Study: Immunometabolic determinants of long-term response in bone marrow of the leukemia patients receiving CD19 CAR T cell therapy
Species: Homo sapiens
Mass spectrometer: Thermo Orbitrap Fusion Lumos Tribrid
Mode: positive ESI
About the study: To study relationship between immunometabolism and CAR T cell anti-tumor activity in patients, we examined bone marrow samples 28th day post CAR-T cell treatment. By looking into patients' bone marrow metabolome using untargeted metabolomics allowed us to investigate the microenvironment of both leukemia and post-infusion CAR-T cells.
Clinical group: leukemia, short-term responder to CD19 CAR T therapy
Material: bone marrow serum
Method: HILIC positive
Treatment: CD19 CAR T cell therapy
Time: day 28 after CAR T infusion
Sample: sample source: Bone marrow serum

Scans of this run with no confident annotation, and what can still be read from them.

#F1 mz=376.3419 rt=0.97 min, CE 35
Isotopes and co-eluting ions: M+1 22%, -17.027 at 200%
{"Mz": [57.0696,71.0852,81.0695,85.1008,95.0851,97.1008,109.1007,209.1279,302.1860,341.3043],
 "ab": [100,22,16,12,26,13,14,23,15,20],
 "ann": ["C4H9+","C5H11+","C6H9+","C6H13+","C7H11+","C7H13+","C8H13+","","","C21H41O3+ (H2O + NH3 lost)"]}
Assignment: Probably MG 18:0, C21H42O4, as [M+NH4]+.

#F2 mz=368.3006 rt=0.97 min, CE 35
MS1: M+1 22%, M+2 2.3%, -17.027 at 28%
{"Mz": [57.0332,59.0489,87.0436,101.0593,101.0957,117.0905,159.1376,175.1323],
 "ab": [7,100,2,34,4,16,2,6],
 "ann": ["C3H5O+","C3H7O+","","C5H9O2+","","C6H13O2+","","C9H19O3+"]}
Assignment: Likely formula C18H38O6 ([M+NH4]+, ion C18H42NO6+). Class: Organooxygen compounds.
Ranked candidates for C18H38O6 [M+NH4]+: CCCOC(C)COC(C)COC(C)COC(C)COC(C)CO, p=18%; CC(O)COC(C)COC(C)COC(C)COC(C)COC(C)C (in silico), p=13%; CCCOCC(C)OCC(C)OCC(C)OCC(C)OCC(C)O, p=8%; CC(C)OC(C)COC(C)COC(C)COC(C)COC(C)CO, p=3%; none of these, p=58%

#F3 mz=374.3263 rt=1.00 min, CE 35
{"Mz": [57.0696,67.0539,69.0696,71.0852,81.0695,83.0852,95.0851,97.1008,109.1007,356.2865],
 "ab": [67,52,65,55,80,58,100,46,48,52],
 "ann": ["C4H9+","C5H7+","C5H9+","C5H11+","C6H9+","C6H11+","C7H11+","C7H13+","C8H13+",""]}
Assignment: Probably MG 18:1, C21H40O4, as [M+NH4]+. The spectrum may be mixed.

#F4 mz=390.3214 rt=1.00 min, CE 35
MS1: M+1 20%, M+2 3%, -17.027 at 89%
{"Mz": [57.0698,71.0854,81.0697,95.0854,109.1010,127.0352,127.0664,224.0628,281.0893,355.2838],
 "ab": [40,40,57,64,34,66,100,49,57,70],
 "ann": ["C4H9+","C5H11+","C6H9+","C7H11+","C8H13+","","","","","C21H39O4+ (H2O + NH3 lost)"]}
Assignment: Likely formula C21H40O5 ([M+NH4]+, ion C21H44NO5+).

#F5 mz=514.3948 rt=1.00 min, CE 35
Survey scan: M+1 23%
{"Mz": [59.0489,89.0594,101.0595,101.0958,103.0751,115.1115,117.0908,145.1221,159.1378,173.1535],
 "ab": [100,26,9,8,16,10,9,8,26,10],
 "ann": ["C3H7O+","C4H9O2+","C5H9O2+","C6H13O+","C5H11O2+","C7H15O+","C6H13O2+","C8H17O2+","C9H19O2+","C10H21O2+"]}
Assignment: Best ion formula, uncertain: C25H56NO9+.

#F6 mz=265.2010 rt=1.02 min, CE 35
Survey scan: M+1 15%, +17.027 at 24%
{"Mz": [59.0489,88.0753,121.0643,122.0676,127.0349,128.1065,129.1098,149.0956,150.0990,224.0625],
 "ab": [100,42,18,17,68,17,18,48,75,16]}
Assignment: Small ions: 128.1065 C7H14NO+, 88.0753 C4H10NO+, 59.0489 C3H7O+. Formula: undetermined. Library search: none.

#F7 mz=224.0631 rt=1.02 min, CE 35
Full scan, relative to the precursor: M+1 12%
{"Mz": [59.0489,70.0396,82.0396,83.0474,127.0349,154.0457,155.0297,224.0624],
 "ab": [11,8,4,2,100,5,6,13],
 "ann": ["","","","","C7H5F2+ (C3H3N3O lost)","C8H6F2N+ (C2H2N2O lost)","C8H5F2O+ (C2H3N3 lost)","C10H8F2N3O+ precursor"]}
Assignment: Tentatively 1-(2,4-difluorophenyl)-2-(1,2,4-triazol-1-yl)ethanone, O=C(Cn1cncn1)c1ccc(F)cc1F or a related isomer (C10H7F2N3O, [M+H]+). Class: Organooxygen compounds.
Ranked candidates for C10H7F2N3O [M+H]+: 1-(2,4-difluorophenyl)-2-(1,2,4-triazol-1-yl)ethanone, O=C(Cn1cncn1)c1ccc(F)cc1F, p=31%; 1-(2,5-difluorophenyl)-2-(1,2,4-triazol-1-yl)ethanone, O=C(Cn1cncn1)c1cc(F)ccc1F, p=10%; none of these, p=59%

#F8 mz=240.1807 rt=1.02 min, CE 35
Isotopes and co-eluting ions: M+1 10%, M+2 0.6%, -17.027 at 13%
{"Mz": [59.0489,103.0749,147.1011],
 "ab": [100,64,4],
 "ann": ["C3H7O+","C5H11O2+",""]}
Assignment: Tentatively Tetraglyme, COCCOCCOCCOCCOC (C10H22O5, [M+NH4]+). Class: Organooxygen compounds.
Ranked candidates for C10H22O5 [M+NH4]+: Tetraglyme, COCCOCCOCCOCCOC, p=56%; none of these, p=44%
